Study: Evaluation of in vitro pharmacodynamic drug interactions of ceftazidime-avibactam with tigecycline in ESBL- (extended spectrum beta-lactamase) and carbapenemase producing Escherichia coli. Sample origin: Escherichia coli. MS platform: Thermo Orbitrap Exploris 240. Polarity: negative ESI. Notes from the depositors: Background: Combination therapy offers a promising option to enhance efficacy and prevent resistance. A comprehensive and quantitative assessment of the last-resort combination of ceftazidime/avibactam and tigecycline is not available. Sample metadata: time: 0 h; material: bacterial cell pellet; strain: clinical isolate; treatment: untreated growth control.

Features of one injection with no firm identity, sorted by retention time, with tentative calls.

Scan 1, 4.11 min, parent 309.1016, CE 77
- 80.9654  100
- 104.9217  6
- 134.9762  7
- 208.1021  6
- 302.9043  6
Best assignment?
Ion C12H21O7S-, likely [M-H]- of C12H22O7S; structure open. Estimated probability 0.89.
Candidates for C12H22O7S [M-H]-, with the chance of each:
1,4-bis(2-methylpropoxy)-1,4-dioxobutane-2-sulfonic acid, CC(C)COC(=O)CC(C(=O)OCC(C)C)S(=O)(=O)O, p=37%
4-(2-ethylhexoxy)-4-oxo-2-sulfobutanoic acid, CCCCC(CC)COC(=O)CC(C(=O)O)S(=O)(=O)O, p=10%
dibutyl sulfosuccinate, CCCCOC(=O)CC(C(=O)OCCCC)S(=O)(=O)O, p=9%
4-(2-ethylhexoxy)-4-oxo-3-sulfobutanoic acid, CCCCC(CC)COC(=O)C(CC(=O)O)S(=O)(=O)O, p=3%
none of these, p=41%
Peak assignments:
m/z 134.9762 C3H3O4S-
m/z 80.9654 HO3S-

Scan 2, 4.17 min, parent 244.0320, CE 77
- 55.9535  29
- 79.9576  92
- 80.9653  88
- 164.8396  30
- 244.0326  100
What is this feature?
Ion C6H14NO5S2-, likely [M-H]- of C6H15NO5S2; structure open. Estimated probability 0.80.
Candidates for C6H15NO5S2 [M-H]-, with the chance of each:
4-(ethylsulfonylamino)butane-2-sulfonic acid, CCS(=O)(=O)NCCC(C)S(=O)(=O)O, p=8%
4-(methanesulfonamido)pentane-1-sulfonic acid, CC(CCCS(=O)(=O)O)NS(C)(=O)=O, p=5%
2-(diethylsulfamoyl)ethanesulfonic acid, CCN(CC)S(=O)(=O)CCS(=O)(=O)O, p=4%
3-(methanesulfonamido)pentane-1-sulfonic acid, CCC(CCS(=O)(=O)O)NS(C)(=O)=O, p=4%
none of these, p=79%
Peak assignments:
m/z 244.0326 C6H14NO5S2- (precursor)
m/z 80.9653 HO3S-

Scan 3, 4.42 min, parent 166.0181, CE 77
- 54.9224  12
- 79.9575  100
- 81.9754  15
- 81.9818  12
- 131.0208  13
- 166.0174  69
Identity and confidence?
Ion C4H8NO4S-, likely [M-H]- of C4H9NO4S; structure open. Estimated probability 0.89.
Candidates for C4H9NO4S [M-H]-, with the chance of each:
N-Acetyltaurine, CC(=O)NCCS(=O)(=O)O, p=28%
2-(dimethylamino)-2-oxoethanesulfonic acid, CN(C)C(=O)CS(=O)(=O)O, p=6%
O=S(=O)(O)OCCN1CC1 (in silico), p=3%
none of these, p=63%
Peak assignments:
m/z 166.0174 C4H8NO4S- (precursor)
m/z 81.9754 C3NS- (CH8O4 lost)

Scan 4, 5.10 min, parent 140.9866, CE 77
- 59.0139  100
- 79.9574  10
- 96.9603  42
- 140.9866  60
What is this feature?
[M-H]- of C2H6O5S; best candidate, uncertain: 2-hydroxyethyl hydrogen sulfate, O=S(=O)(O)OCCO. Likely class: Organic sulfuric acids and derivatives. Estimated probability 0.68. The spectrum may be mixed.
Candidates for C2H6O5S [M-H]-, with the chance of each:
2-hydroxyethyl hydrogen sulfate, O=S(=O)(O)OCCO, p=68%
none of these, p=32%
Peak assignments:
m/z 140.9866 C2H5O5S- (precursor)
m/z 96.9603 HO4S- (C2H4O lost)
m/z 59.0139 C2H3O2- (H2O3S lost)

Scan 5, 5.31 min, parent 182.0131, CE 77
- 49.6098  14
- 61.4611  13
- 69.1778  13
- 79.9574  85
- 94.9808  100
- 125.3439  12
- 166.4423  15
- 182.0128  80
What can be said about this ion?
Ion C4H8NO5S-, likely [M-H]- of C4H9NO5S; structure open. Likely class: Organic sulfonic acids and derivatives. Estimated probability 0.97.
Peak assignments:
m/z 182.0128 C4H8NO5S- (precursor)
m/z 94.9808 CH3O3S- (C3H5NO2 lost)

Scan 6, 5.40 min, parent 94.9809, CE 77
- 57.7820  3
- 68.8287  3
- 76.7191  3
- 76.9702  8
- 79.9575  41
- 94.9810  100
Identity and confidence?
Ion CH3O3S-, likely [M-H]- of CH4O3S; structure open. Estimated probability 0.99.
Candidates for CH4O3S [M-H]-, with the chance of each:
Methanesulfonic acid, CS(=O)(=O)O, p=46%
O=[SH](O)=CO, p=3%
none of these, p=51%
Peak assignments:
m/z 94.9810 CH3O3S- (precursor)
m/z 76.9702 CHO2S- (H2O lost)

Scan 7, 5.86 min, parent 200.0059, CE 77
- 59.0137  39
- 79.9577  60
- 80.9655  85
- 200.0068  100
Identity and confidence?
Ion C4H10NO4S2-, likely [M-H]- of C4H11NO4S2; structure open. Estimated probability 0.86.
Candidates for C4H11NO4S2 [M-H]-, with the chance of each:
N=[SH](=O)CCCCS(=O)(=O)O, p=14%
1-amino-2-(2-sulfosulfanylethoxy)ethane, NCCOCCSS(=O)(=O)O, p=3%
none of these, p=83%
Peak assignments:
m/z 200.0068 C4H10NO4S2- (precursor)
m/z 80.9655 HO3S-
m/z 59.0137 C2H3O2-

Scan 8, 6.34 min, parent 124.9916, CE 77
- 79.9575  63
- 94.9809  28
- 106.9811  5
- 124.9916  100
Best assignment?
Likely Isethionic acid, O=S(=O)(O)CCO (C2H6O4S, [M-H]-). Likely class: Organic sulfonic acids and derivatives. Estimated probability 0.89.
Candidates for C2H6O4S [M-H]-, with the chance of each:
Isethionic acid, O=S(=O)(O)CCO, p=89%
none of these, p=11%
Peak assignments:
m/z 124.9916 C2H5O4S- (precursor)
m/z 106.9811 C2H3O3S- (H2O lost)
m/z 94.9809 CH3O3S- (CH2O lost)

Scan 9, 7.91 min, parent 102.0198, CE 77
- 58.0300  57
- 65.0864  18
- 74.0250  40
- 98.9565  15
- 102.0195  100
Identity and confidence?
[M-H]- of C3H5NO3; best candidate, uncertain: N-formylglycine, O=CNCC(=O)O. Likely class: Carboxylic acids and derivatives. Estimated probability 0.66.
Candidates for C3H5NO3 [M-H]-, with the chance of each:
N-formylglycine, O=CNCC(=O)O, p=66%
alpha-formylglycine, NC(C=O)C(=O)O, p=4%
none of these, p=30%
Peak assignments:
m/z 102.0195 C3H4NO3- (precursor)
m/z 74.0250 C2H4NO2- (CO lost)
m/z 58.0300 C2H4NO- (CO2 lost)

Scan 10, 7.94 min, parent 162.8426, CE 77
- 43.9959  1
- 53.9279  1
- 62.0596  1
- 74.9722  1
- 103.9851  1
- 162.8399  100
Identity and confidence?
Likely inorganic or metal-containing ion. Estimated probability 0.65. The spectrum may be mixed.

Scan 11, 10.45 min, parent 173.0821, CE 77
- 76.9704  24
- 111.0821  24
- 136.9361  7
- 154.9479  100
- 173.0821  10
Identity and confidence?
Ion C8H13O4-, likely [M-H]- of C8H14O4; structure open. Some main peaks are unassigned, so the spectrum may be mixed. The spectrum may be mixed.

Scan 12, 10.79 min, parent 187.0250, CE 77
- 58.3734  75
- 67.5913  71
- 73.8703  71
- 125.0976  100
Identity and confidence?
Ion formula C7H7O6-; adduct and structure open. A better scan would help confirm this. Some main peaks are unassigned, so the spectrum may be mixed.

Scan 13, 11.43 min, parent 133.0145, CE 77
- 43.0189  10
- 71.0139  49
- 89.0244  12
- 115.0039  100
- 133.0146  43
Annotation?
Ion formula C4H5O5-; adduct and structure open. A better scan would help confirm this. Estimated probability 0.98. The spectrum may be mixed.
Peak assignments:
m/z 133.0146 C4H5O5- (precursor)
m/z 115.0039 C4H3O4- (H2O lost)
m/z 89.0244 C3H5O3- (CO2 lost)
m/z 71.0139 C3H3O2- (CH2O3 lost)
m/z 43.0189 C2H3O- (C2H2O4 lost)

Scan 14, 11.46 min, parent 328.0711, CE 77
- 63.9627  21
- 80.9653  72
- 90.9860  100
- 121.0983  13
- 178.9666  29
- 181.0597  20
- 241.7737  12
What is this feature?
Likely inorganic or metal-containing ion. Estimated probability 0.65.

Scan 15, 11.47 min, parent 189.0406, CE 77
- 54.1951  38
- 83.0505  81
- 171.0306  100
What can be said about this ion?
Ion C7H9O6-, likely [M-H]- of C7H10O6; structure open. A better scan would help confirm this. Estimated probability 0.88.
Candidates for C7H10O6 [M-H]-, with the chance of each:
3-carboxyadipic acid, O=C(O)CCC(CC(=O)O)C(=O)O, p=33%
2-[(E)-3-hydroperoxyprop-2-enyl]butanedioic acid, O=C(O)CC(CC=COO)C(=O)O, p=3%
none of these, p=64%
Peak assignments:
m/z 171.0306 C7H7O5- (H2O lost)
m/z 83.0505 C5H7O-
